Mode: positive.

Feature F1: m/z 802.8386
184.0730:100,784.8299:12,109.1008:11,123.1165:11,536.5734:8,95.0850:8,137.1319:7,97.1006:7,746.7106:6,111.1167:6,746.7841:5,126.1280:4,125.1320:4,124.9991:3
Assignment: Losses from the precursor: H2O to 784.8299. By mass alone: 137.1319 C10H17+, 123.1165 C9H15+, 111.1167 C8H15+, 109.1008 C8H13+, 97.1006 C7H13+, 95.0850 C7H11+. Retention time: 72.0 min.

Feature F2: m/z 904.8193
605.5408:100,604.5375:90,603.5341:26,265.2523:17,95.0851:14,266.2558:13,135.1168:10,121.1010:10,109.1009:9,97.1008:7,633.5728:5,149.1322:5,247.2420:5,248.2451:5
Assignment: By mass alone: 149.1322 C11H17+, 135.1168 C10H15+, 121.1010 C9H13+, 109.1009 C8H13+, 97.1008 C7H13+, 95.0851 C7H11+. Retention time: 72.1 min.

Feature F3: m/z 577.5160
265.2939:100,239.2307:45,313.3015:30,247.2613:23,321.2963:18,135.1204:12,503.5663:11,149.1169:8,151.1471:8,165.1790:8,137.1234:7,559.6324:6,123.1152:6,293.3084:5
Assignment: The ion is C37H69O4+. This scan alone may not settle the call. Retention time: 72.1 min.

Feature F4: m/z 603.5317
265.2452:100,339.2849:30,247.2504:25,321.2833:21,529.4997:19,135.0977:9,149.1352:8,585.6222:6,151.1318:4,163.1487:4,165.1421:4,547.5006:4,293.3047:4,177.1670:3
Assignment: Best ion formula, uncertain: C39H71O4+. Much of the strong signal is not assigned to this ion. Retention time: 72.1 min.

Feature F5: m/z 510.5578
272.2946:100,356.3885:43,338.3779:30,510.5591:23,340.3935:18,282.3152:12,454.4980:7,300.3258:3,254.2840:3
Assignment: Ion C34H72NO+, likely [M]+ of C34H72NO; structure open. Confidence 0.77. Retention time: 72.2 min.
Peak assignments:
272.2946 C17H38NO+
282.3152 C19H40N+
338.3779 C23H48N+ loss of C11H24O
340.3935 C23H50N+ loss of C11H22O
356.3885 C23H50NO+ loss of C11H22
454.4980 C30H64NO+ loss of C4H8
510.5591 precursor
Ranked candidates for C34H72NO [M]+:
CCCCCCCCCCCCCCCCC[N+](CCO)(CCCC)CCCCCCCCCCC (in silico) 14%
none of these 86%

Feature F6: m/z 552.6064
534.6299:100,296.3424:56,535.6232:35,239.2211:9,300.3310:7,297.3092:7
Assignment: Reads as inorganic or metal-containing ion. Confidence 0.80. Retention time: 72.2 min.

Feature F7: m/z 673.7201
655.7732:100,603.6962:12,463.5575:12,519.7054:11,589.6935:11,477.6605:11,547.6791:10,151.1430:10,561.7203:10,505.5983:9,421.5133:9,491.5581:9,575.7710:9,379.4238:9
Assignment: Reads as inorganic or metal-containing ion. Confidence 0.65. Retention time: 72.2 min.

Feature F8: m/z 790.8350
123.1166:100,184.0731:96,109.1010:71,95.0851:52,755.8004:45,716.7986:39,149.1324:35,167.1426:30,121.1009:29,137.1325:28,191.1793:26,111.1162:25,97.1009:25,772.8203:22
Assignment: Losses from the precursor: H2O + NH3 to 755.8004. By mass alone: 149.1324 C11H17+, 137.1325 C10H17+, 123.1166 C9H15+, 121.1009 C9H13+, 111.1162 C8H15+, 109.1010 C8H13+, 97.1009 C7H13+, 95.0851 C7H11+. Retention time: 72.2 min.

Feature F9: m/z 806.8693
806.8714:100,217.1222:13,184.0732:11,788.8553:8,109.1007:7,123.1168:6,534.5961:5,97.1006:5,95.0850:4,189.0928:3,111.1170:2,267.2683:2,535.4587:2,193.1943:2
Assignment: By mass alone: 123.1168 C9H15+, 111.1170 C8H15+, 109.1007 C8H13+, 97.1006 C7H13+, 95.0850 C7H11+. Retention time: 72.4 min.

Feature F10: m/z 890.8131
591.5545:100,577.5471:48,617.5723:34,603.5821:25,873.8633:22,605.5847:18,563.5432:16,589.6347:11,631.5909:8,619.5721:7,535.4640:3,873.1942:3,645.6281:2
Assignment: Best ion formula, uncertain: C56H108NO6+. This scan alone may not settle the call. Confidence 0.69. Retention time: 72.4 min.
Peak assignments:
605.5847 C40H77O3+

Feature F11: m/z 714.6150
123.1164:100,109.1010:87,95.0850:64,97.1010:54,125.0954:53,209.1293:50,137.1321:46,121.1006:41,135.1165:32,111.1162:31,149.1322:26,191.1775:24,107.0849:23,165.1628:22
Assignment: Tentatively the lipid CE 22:6 (C49H76O2, [M+NH4]+). This scan alone may not settle the call. Confidence 0.61. Retention time: 72.4 min.
Peak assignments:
95.0850 C7H11+
97.1010 C7H13+
107.0849 C8H11+
109.1010 C8H13+
111.1162 C8H15+
121.1006 C9H13+
123.1164 C9H15+
125.0954 C8H13O+
135.1165 C10H15+
137.1321 C10H17+
149.1322 C11H17+
165.1628 C12H21+

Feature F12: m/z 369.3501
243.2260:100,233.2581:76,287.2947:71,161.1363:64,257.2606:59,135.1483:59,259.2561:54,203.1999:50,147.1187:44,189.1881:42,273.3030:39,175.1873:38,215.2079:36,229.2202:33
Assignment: The ion is C27H45+. This scan alone may not settle the call. Much of the strong signal is not assigned to this ion. Retention time: 72.4 min.

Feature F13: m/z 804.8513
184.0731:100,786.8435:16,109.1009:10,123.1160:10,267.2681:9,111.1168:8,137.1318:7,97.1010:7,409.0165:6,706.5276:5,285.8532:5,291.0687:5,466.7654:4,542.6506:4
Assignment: Losses from the precursor: H2O to 786.8435. By mass alone: 137.1318 C10H17+, 123.1160 C9H15+, 111.1168 C8H15+, 109.1009 C8H13+, 97.1010 C7H13+. Retention time: 72.5 min.

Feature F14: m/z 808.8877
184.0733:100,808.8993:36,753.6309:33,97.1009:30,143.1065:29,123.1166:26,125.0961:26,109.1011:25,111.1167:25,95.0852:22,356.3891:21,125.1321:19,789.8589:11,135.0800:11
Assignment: By mass alone: 143.1065 C8H15O2+, 125.1321 C9H17+, 125.0961 C8H13O+, 123.1166 C9H15+, 111.1167 C8H15+, 109.1011 C8H13+, 97.1009 C7H13+, 95.0852 C7H11+. Retention time: 72.5 min.

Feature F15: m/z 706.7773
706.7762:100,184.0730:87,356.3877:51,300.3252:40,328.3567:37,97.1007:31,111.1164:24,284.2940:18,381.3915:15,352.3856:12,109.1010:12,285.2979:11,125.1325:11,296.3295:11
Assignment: By mass alone: 125.1325 C9H17+, 111.1164 C8H15+, 109.1010 C8H13+, 97.1007 C7H13+. Retention time: 72.5 min.

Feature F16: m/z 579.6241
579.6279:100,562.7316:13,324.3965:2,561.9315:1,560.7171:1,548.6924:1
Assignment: Reads as inorganic or metal-containing ion. Confidence 0.65. Retention time: 72.6 min.

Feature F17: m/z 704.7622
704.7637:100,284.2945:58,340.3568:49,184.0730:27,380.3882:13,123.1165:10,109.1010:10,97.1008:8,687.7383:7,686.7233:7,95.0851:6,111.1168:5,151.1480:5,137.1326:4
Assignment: Losses from the precursor: NH3 to 687.7383. By mass alone: 151.1480 C11H19+, 137.1326 C10H17+, 123.1165 C9H15+, 111.1168 C8H15+, 109.1010 C8H13+, 97.1008 C7H13+, 95.0851 C7H11+. Retention time: 72.6 min.

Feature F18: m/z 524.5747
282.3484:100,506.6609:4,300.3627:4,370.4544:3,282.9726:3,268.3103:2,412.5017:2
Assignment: The ion is C35H74NO+. This scan alone may not settle the call. Much of the strong signal is not assigned to this ion. Retention time: 72.7 min.

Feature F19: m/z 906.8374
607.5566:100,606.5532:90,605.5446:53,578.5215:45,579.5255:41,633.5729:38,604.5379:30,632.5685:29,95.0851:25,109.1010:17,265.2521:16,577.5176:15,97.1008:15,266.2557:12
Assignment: By mass alone: 109.1010 C8H13+, 97.1008 C7H13+, 95.0851 C7H11+. Retention time: 72.7 min.

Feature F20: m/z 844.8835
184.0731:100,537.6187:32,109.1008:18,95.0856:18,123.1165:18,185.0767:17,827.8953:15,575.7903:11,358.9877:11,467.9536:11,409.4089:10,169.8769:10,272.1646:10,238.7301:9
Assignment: By mass alone: 123.1165 C9H15+, 109.1008 C8H13+, 95.0856 C7H11+. Retention time: 72.7 min.

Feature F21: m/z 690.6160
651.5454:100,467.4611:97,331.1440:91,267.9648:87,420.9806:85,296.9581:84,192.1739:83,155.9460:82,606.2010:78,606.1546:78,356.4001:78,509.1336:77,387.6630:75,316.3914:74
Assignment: Best ion formula, uncertain: C47H80NO2+. Retention time: 72.8 min.

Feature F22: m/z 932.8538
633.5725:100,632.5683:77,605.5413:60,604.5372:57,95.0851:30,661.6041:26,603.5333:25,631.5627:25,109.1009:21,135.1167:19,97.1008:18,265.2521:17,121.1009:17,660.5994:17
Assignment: Best ion formula, uncertain: C59H112NO6+. What was isolated is the M+2 isotope of that ion. Retention time: 72.8 min.

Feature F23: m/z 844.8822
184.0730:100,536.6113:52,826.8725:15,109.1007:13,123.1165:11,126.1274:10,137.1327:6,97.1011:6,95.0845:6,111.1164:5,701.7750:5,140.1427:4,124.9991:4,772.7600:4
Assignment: Losses from the precursor: H2O to 826.8725. By mass alone: 137.1327 C10H17+, 126.1274 C8H16N+, 123.1165 C9H15+, 111.1164 C8H15+, 109.1007 C8H13+, 97.1011 C7H13+, 95.0845 C7H11+. Retention time: 72.8 min.

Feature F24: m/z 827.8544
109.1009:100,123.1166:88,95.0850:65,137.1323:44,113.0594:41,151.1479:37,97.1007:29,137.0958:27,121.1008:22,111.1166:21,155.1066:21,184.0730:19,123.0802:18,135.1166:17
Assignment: By mass alone: 155.1066 C9H15O2+, 151.1479 C11H19+, 137.1323 C10H17+, 135.1166 C10H15+, 123.1166 C9H15+, 121.1008 C9H13+, 111.1166 C8H15+, 109.1009 C8H13+, 97.1007 C7H13+, 95.0850 C7H11+. Retention time: 72.8 min.

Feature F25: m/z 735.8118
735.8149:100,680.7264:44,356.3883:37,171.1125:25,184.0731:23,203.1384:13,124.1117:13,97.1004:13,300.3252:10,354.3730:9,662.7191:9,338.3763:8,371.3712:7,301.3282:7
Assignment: By mass alone: 124.1117 C8H14N+, 97.1004 C7H13+. Retention time: 72.9 min.

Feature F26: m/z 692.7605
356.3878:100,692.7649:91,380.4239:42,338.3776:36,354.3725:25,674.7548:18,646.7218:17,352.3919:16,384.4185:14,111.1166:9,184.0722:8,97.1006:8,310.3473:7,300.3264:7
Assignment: Reads as inorganic or metal-containing ion. This scan alone may not settle the call. Confidence 0.78. Retention time: 73.0 min.

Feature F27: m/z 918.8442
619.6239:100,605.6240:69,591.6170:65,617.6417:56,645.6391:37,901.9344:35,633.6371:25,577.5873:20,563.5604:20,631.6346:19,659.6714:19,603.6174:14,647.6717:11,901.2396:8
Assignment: The ion is C58H112NO6+. This scan alone may not settle the call. Confidence 0.98. Retention time: 73.1 min.
Peak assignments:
577.5873 C39H77O2+
605.6240 C41H81O2+
631.6346 C43H83O2+
647.6717 C44H87O2+
659.6714 C45H87O2+

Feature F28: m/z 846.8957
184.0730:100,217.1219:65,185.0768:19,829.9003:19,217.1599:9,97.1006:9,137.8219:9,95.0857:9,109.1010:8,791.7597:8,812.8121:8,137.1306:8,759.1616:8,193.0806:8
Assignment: By mass alone: 109.1010 C8H13+, 97.1006 C7H13+, 95.0857 C7H11+. Retention time: 73.2 min.

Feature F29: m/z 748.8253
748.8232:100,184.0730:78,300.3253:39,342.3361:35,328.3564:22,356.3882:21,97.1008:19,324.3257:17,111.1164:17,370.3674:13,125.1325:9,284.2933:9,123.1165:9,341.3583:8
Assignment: By mass alone: 125.1325 C9H17+, 123.1165 C9H15+, 111.1164 C8H15+, 97.1008 C7H13+. Retention time: 73.2 min.

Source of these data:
Organism or sample type: Homo sapiens
Mass spectrometer: LTQ Orbitrap Velos
Study design: Primary human microvascular endothelial cells were infected with icMERS-CoV or mock-treated, and lipids were profiled over a 0 to 48 h time course. The design compares infected cells with time-matched mock controls to capture the host lipidome response.
Material: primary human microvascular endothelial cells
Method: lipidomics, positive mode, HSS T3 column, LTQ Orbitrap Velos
Extract: MPLEx chloroform phase (lipids)
Time: 0 h
Treatment: mock infection
Data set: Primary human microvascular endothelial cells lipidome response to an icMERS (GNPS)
Keywords: omics, lipidomics, MERS-CoV
